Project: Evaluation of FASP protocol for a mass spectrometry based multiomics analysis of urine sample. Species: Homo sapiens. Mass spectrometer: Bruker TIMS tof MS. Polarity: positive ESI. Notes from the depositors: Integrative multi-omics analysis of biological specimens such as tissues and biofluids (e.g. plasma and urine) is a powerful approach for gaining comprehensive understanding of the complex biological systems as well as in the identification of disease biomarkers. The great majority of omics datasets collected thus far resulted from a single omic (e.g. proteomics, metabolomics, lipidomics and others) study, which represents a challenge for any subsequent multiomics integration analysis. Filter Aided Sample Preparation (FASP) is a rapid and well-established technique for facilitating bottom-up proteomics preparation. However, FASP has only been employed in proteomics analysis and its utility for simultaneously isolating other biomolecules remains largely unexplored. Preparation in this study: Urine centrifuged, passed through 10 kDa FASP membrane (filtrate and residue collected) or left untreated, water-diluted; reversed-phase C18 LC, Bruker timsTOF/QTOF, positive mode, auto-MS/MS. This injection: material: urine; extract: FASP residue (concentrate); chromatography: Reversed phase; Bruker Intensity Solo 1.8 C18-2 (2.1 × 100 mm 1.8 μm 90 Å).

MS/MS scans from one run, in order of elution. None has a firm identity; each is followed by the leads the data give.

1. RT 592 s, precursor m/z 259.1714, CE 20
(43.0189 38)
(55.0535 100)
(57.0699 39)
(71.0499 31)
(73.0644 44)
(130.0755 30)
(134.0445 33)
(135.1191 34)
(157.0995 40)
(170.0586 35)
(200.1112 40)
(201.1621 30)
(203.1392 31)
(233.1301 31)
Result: Low-mass fragments fit 73.0644 C4H9O+, 57.0699 C4H9+, 55.0535 C4H7+.

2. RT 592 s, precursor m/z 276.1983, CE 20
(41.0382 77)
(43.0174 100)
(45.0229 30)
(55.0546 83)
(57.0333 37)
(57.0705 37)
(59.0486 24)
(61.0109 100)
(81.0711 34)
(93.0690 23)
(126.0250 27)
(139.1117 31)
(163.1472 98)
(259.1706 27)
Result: Low-mass fragments fit 59.0486 C3H7O+, 57.0333 C3H5O+, 55.0546 C4H7+, 43.0174 C2H3O+, 41.0382 C3H5+. Formula candidates: C14H30NO2S+ (67% of fragment height).

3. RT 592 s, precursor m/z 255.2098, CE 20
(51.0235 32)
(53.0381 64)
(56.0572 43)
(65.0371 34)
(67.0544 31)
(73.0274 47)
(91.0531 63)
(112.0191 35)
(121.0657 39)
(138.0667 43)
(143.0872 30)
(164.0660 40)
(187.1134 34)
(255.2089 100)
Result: Tentative composition C19H27+. Possibly formed in the source. Some main peaks are unassigned, so the spectrum may be mixed.

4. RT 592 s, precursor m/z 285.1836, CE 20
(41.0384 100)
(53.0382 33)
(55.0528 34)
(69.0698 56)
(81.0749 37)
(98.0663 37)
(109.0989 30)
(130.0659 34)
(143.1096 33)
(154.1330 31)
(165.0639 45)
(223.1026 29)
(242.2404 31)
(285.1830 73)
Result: Tentative composition C19H25O2+. Some main peaks are unassigned, so the spectrum may be mixed.

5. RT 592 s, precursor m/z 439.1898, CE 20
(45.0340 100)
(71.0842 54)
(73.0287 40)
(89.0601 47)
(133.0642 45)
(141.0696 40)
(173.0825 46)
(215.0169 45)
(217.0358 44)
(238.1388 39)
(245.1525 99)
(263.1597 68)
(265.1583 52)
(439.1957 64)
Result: Precursor loses C6H8O6 to 263.1597. Low-mass fragments fit 141.0696 C11H9+, 73.0287 C3H5O2+.

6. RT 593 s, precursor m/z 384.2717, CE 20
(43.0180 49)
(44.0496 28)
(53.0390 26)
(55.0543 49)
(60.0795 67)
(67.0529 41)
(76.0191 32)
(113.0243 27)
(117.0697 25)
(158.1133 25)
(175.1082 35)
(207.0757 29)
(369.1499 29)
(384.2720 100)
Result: Tentative composition C21H38NO5+. This scan alone may not settle the call.

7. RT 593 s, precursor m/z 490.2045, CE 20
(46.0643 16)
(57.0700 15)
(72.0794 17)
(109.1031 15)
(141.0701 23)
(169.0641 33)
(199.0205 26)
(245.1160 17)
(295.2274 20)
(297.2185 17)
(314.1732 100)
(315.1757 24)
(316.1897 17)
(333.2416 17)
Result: Precursor loses C6H8O6 to 314.1732. Low-mass fragments fit 57.0700 C4H9+.

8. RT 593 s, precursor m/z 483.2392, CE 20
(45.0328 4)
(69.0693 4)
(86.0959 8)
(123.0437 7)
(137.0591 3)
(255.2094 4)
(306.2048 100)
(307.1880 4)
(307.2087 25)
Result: Low-mass fragments fit 123.0437 C7H7O2+, 86.0959 C5H12N+.
